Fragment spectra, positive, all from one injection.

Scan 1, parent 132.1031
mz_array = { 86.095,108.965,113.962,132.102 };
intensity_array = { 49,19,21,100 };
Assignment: Likely formula C6H13NO2 ([M+H]+, ion C6H14NO2+). Estimated probability 0.79. Retention 2.1 min.
Structure candidates for C6H13NO2 [M+H]+, most likely first: Leucine, CC(C)CC(N)C(=O)O: 0.30; Isoleucine, CCC(C)C(N)C(=O)O: 0.04; none of these: 0.66
Annotated peaks: m/z 132.102 C6H14NO2+ precursor; m/z 86.095 C5H12N+ loss of CH2O2

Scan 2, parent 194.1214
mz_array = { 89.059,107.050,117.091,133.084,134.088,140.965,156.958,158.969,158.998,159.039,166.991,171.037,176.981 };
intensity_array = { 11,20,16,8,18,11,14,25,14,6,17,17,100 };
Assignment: Likely inorganic or metal-containing ion. A better scan would help confirm this. Estimated probability 0.76. Retention 2.1 min.

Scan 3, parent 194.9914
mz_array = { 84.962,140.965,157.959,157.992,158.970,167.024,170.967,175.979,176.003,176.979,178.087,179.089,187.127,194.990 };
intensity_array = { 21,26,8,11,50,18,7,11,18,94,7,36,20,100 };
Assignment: Likely inorganic or metal-containing ion. A better scan would help confirm this. Estimated probability 0.67. Retention 2.2 min.

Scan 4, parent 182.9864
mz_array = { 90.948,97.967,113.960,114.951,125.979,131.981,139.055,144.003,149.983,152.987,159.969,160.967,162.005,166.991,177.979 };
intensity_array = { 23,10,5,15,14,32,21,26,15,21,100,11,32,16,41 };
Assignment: Likely inorganic or metal-containing ion. A better scan would help confirm this. Estimated probability 0.78. Retention 2.2 min.

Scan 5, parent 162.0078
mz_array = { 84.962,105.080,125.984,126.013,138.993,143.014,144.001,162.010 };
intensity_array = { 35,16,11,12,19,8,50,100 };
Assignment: Likely inorganic or metal-containing ion. Estimated probability 0.80. Retention 2.2 min.

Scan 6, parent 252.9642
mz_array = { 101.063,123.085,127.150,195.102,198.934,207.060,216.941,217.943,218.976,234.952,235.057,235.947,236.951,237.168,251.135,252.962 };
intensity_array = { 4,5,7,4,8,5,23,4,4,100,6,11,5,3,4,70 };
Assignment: Likely inorganic or metal-containing ion. Estimated probability 0.80. Retention 2.3 min.

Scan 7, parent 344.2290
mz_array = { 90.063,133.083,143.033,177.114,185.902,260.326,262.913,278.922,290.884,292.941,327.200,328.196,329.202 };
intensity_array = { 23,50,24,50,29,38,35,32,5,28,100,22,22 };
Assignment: Composition C14H34NO8+; not identified further. A better scan would help confirm this. Retention 2.3 min.

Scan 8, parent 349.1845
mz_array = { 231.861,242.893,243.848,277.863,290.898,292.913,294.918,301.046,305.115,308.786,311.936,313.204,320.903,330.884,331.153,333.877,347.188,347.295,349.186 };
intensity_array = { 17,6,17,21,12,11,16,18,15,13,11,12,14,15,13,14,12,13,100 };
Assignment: Ion formula probably C14H30NaO8+. Another ion of the same compound would help confirm this. Some main peaks are unassigned, so the spectrum may be mixed. Retention 2.3 min.

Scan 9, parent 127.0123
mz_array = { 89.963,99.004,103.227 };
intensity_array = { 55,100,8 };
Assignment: Likely inorganic or metal-containing ion. A better scan would help confirm this. Estimated probability 0.74. Retention 2.3 min.

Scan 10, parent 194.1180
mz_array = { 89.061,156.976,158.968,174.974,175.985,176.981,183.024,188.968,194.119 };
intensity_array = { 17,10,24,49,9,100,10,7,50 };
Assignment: Ion formula probably C11H16NO2+. Some main peaks are unassigned, so the spectrum may be mixed. Retention 2.4 min.

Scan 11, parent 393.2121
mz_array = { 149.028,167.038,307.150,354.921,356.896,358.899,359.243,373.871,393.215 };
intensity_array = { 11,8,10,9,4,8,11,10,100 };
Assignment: Ion formula probably C16H34NaO9+. Another ion of the same compound would help confirm this. Retention 2.4 min.

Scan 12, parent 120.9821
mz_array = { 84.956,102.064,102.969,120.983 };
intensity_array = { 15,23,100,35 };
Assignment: Likely inorganic or metal-containing ion. A better scan would help confirm this. Estimated probability 0.78. Retention 2.5 min.

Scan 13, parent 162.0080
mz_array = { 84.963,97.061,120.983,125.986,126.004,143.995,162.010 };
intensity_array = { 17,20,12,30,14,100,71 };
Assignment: Likely inorganic or metal-containing ion. Estimated probability 0.80. Retention 2.6 min.

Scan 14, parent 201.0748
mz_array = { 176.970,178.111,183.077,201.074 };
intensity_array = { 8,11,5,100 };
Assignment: Ion formula probably C9H13O5+. Another ion of the same compound would help confirm this. Retention 2.6 min.

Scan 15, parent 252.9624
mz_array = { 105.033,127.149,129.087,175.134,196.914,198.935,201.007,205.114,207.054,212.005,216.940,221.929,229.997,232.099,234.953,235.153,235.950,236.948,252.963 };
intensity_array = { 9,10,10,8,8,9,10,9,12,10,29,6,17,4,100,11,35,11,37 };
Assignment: Likely inorganic or metal-containing ion. Estimated probability 0.80. Retention 2.6 min.

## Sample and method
Organism: Homo sapiens
Mass spectrometer: maXis
Sample metadata: material: facial skin swab; extract: ethanol-water 1:1; method: C18 reverse phase, ESI positive, maXis; clinical group: healthy
Title: Shiseido skin samples
